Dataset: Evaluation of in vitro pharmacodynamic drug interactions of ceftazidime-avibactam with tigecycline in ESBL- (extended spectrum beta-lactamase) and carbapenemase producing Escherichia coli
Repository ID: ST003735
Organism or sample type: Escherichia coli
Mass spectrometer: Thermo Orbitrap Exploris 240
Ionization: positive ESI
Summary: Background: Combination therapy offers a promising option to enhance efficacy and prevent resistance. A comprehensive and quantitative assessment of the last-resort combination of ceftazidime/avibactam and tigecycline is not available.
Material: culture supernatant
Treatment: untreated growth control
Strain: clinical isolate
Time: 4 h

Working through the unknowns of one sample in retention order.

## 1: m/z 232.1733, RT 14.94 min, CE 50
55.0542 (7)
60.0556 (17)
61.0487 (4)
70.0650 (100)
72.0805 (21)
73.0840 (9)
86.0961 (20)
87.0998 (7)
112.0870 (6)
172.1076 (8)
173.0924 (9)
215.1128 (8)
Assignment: Likely formula C11H22N2O3 ([M+H]+, ion C11H23N2O3+). What was isolated is the M+1 isotope of that ion. Confidence 0.81. The spectrum may be mixed.

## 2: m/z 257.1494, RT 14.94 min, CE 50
59.9782 (7)
70.0650 (40) <C4H8N+>
84.0807 (44) <C5H10N+>
98.0602 (36) <C5H8NO+>
98.0964 (100) <C6H12N+>
110.0716 (7)
112.0757 (8) <C6H10NO+>
118.9899 (10)
139.0861 (9) <C7H11N2O+>
223.1435 (12)
Assignment: Likely formula C12H20N2O4 ([M+H]+, ion C12H21N2O4+). Likely class: Carboxylic acids and derivatives. Confidence 0.73. The spectrum may be mixed.
Candidates for C12H20N2O4 [M+H]+, with the chance of each: CCC(C)C(NC(=O)CN1CCCC1=O)C(=O)O 10% | CC(C)CC(NC(=O)C1CCCN1C=O)C(=O)O (in silico) 6% | CCC(C)C(NC(=O)C1CCCN1C=O)C(=O)O (in silico) 5% | CC(C)CC(NC(=O)CN1CCCC1=O)C(=O)O 3% | not listed 76%

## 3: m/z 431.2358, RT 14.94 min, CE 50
60.0554 (23)
70.0650 (100) <C4H8N+>
84.0809 (27) <C5H10N+>
112.0869 (30) <C5H10N3+>
113.0556 (21)
Assignment: Likely formula C16H30N8O6 ([M+H]+, ion C16H31N8O6+). A better scan would help confirm this. Confidence 0.92.
